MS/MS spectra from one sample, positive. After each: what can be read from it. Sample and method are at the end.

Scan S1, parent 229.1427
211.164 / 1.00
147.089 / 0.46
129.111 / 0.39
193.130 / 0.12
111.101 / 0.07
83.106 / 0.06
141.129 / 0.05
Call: Tentative composition C12H21O4+. A better scan would help confirm this. Some main peaks are unassigned, so the spectrum may be mixed. Elutes at 466 s.

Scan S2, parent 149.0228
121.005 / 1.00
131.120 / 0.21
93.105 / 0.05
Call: Tentative composition C8H5O3+. A better scan would help confirm this. Some main peaks are unassigned, so the spectrum may be mixed. Elutes at 373 s.

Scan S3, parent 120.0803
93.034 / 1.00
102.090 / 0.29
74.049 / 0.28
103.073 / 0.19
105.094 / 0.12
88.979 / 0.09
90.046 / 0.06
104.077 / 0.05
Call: Tentative composition C8H10N+. A better scan would help confirm this. Some main peaks are unassigned, so the spectrum may be mixed. Elutes at 503 s.

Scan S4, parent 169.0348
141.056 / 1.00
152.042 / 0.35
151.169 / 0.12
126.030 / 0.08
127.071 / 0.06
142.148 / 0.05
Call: Tentative composition C5H5N4O3+. A better scan would help confirm this. Some main peaks are unassigned, so the spectrum may be mixed. Elutes at 230 s.

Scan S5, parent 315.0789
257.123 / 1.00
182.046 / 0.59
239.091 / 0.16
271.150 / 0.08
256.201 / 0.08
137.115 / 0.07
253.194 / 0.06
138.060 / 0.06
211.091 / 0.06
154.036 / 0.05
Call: Ion formula C10H16N2NaO8+; adduct and structure open. A better scan would help confirm this. Some main peaks are unassigned, so the spectrum may be mixed. Elutes at 267 s.

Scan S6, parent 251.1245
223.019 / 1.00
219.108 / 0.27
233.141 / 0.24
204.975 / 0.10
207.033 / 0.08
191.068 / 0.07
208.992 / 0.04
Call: Tentative composition C12H20NaO4+. This ion alone may not settle the call. Some main peaks are unassigned, so the spectrum may be mixed. Elutes at 519 s.

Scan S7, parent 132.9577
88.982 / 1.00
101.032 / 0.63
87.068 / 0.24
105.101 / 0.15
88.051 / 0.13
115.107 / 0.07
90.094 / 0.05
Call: Reads as inorganic or metal-containing ion. A better scan would help confirm this. Elutes at 504 s.

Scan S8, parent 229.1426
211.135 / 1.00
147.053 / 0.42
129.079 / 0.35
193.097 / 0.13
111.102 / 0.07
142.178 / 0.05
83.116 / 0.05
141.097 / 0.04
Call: Tentative composition C12H21O4+. Elutes at 376 s.
Annotated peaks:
  211.135: C12H19O3+ loss of H2O

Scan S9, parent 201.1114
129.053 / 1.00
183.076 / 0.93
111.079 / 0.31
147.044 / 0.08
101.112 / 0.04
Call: Tentative composition C10H17O4+. A better scan would help confirm this. Elutes at 376 s.
Annotated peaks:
  129.053: C6H9O3+ loss of C4H8O
  111.079: C7H11O+ loss of C3H6O3

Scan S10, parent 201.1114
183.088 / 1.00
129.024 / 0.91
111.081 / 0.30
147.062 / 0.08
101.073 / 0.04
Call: Tentative composition C10H17O4+. A better scan would help confirm this. Some main peaks are unassigned, so the spectrum may be mixed. Elutes at 305 s.

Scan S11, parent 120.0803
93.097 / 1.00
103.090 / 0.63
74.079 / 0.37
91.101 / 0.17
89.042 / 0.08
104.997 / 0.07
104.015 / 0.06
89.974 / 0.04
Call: Tentative composition C8H10N+. A better scan would help confirm this. Some main peaks are unassigned, so the spectrum may be mixed. Elutes at 469 s.

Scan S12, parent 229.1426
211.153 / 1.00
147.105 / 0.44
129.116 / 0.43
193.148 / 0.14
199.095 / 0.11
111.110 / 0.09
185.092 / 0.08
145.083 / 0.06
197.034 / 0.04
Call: Ion formula C12H21O4+; adduct and structure open. A better scan would help confirm this. Some main peaks are unassigned, so the spectrum may be mixed. Elutes at 510 s.

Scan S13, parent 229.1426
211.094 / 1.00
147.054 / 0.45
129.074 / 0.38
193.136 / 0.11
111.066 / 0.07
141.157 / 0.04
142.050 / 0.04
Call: Ion formula C12H21O4+; adduct and structure open. A better scan would help confirm this. Some main peaks are unassigned, so the spectrum may be mixed. Elutes at 410 s.

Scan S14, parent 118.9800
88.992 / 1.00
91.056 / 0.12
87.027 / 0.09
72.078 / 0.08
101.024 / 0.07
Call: Reads as inorganic or metal-containing ion. A better scan would help confirm this. Elutes at 513 s.

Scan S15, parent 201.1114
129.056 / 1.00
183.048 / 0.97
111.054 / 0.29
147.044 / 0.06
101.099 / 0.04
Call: Tentative composition C10H17O4+. A better scan would help confirm this. Some main peaks are unassigned, so the spectrum may be mixed. Elutes at 411 s.

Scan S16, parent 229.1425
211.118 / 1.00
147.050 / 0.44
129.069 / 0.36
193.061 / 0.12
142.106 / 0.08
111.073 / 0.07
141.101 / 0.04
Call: Tentative composition C12H21O4+. A better scan would help confirm this. Some main peaks are unassigned, so the spectrum may be mixed. Elutes at 316 s.

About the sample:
MS platform: LTQ Orbitrap Velos (Thermo Scientific)
Run details: run type: pooled QC
Data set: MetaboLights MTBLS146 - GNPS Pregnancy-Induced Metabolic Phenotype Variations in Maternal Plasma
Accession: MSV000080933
